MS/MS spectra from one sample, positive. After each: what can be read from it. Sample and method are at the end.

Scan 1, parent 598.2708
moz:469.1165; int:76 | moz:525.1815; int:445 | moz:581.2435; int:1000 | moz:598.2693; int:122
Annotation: Formula candidates: C38H36N3O4+ 0.17. Neutral losses: NH3 to 581.2435. It comes off at 2.7 min.

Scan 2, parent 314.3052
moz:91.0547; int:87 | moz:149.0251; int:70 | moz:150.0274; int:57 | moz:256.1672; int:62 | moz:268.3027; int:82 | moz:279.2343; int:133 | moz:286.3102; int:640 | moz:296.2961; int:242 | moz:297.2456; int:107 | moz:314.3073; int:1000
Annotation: C19H40NO2+; most likely C19H39NO2 as [M+H]+. No structure assigned. (p = 0.81). It comes off at 3.0 min.
Possible structures for C19H39NO2 [M+H]+ (probability): 0.16 N-(1-hydroxyoctadecan-2-yl)formamide, CCCCCCCCCCCCCCCCC(CO)NC=O; 0.84 none of these
Peak assignments: m/z 91.0547 C7H7+; m/z 286.3102 C18H40NO+ (CO lost); m/z 296.2961 C19H38NO+ (H2O lost); m/z 314.3073 C19H40NO2+ precursor

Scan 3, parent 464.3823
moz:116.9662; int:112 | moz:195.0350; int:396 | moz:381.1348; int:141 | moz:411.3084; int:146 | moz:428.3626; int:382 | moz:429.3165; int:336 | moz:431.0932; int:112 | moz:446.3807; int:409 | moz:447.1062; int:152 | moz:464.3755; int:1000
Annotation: Neutral losses: 2 H2O to 428.3626. It comes off at 3.0 min.

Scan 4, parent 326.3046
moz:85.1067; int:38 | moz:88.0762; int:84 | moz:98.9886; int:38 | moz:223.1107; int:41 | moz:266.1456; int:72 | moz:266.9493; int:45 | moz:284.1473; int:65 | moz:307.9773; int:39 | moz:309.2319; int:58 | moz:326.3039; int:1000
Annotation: Best ion formula, uncertain: C20H40NO2+. It comes off at 3.1 min.

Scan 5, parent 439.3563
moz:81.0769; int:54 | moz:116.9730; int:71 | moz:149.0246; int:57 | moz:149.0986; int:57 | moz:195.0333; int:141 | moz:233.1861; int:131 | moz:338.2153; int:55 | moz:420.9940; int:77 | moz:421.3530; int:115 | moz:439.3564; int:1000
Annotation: Best ion formula, uncertain: C30H47O2+. It comes off at 3.4 min.

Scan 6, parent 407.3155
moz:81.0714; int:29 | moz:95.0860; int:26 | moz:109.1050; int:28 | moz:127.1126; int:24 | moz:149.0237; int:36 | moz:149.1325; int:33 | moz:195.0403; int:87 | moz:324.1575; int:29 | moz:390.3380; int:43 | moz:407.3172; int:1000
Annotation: Low-mass fragments fit 149.1325 C11H17+, 127.1126 C8H15O+, 95.0860 C7H11+. It comes off at 3.5 min.

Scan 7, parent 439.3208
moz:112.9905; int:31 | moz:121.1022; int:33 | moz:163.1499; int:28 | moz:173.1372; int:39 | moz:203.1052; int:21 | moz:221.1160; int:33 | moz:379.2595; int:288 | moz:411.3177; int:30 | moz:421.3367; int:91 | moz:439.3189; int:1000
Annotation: Best ion formula, uncertain: C29H43O3+. A better scan would help confirm this. It comes off at 3.5 min.

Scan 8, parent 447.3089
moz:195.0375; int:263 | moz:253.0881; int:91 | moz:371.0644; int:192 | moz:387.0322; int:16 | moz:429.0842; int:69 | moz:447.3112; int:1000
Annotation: Composition C25H44NaO5+; not identified further. This ion alone may not settle the call. It comes off at 3.5 min.

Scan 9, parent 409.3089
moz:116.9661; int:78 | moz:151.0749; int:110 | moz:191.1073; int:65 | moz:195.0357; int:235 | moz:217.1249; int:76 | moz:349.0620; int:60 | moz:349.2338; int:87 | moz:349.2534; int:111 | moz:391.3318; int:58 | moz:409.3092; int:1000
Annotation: Formula candidates: C20H45N2O4S+ 0.10. It comes off at 3.6 min.

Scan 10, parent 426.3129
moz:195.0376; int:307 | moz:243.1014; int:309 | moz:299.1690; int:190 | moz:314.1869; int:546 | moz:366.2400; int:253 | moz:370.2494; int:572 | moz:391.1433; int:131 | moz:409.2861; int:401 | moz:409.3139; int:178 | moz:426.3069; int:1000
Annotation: Formula candidates: C26H40N3O2+ 0.37. Neutral losses: NH3 to 409.2861, C4H8 to 370.2494. It comes off at 3.7 min.

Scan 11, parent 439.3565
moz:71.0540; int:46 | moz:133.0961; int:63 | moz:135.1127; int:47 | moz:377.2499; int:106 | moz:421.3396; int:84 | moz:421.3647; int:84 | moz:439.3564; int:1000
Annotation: Best ion formula, uncertain: C30H47O2+. A better scan would help confirm this. It comes off at 3.9 min.

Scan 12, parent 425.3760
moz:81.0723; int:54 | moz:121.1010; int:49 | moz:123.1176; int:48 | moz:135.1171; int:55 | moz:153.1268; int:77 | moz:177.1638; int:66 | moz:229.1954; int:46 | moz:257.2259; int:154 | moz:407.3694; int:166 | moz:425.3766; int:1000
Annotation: Best ion formula, uncertain: C30H49O+. (p = 0.84). It comes off at 4.1 min.
Possible structures for C30H50O2 [M+H-H2O]+ (probability): 0.30 Betulin, C=C(C)C1CCC2(CO)CCC3(C)C(CCC4C5(C)CCC(O)C(C)(C)C5CCC43C)C12; 0.05 Faradiol, CC1=CCC2(C)C(O)CC3(C)C(CCC4C5(C)CCC(O)C(C)(C)C5CCC43C)C2C1C; 0.03 CC(C)C(=O)CCC(C)C1CCC2(C)C3=C(CCC12C)C1(C)CCC(O)C(C)(C)C1CC3; 0.62 none of these
Peak assignments: m/z 121.1010 C9H13+; m/z 123.1176 C9H15+; m/z 135.1171 C10H15+; m/z 153.1268 C10H17O+; m/z 177.1638 C13H21+; m/z 229.1954 C17H25+; m/z 257.2259 C19H29+; m/z 407.3694 C30H47+ (H2O lost); m/z 425.3766 C30H49O+ precursor

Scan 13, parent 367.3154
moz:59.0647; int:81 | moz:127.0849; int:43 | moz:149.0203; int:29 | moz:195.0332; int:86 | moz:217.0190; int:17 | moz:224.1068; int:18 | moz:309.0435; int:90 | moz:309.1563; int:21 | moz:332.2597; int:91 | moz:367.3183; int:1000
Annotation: Not annotated. It comes off at 4.4 min.

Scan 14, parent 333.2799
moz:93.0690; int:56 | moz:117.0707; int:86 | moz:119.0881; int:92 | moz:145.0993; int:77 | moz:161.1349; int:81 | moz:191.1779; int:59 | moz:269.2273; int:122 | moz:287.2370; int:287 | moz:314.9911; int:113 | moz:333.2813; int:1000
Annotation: Best ion formula, uncertain: C22H37O2+. It comes off at 4.5 min.

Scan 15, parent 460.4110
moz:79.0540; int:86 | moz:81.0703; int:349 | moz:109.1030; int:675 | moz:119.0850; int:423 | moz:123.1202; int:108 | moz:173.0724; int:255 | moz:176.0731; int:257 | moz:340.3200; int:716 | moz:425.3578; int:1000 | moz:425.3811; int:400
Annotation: Low-mass fragments fit 119.0850 C9H11+, 81.0703 C6H9+, 79.0540 C6H7+. It comes off at 4.5 min.

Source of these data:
Source given for the study: Homo sapiens/Rattus norvegicus
Sample: method: QTOF positive mode
Study: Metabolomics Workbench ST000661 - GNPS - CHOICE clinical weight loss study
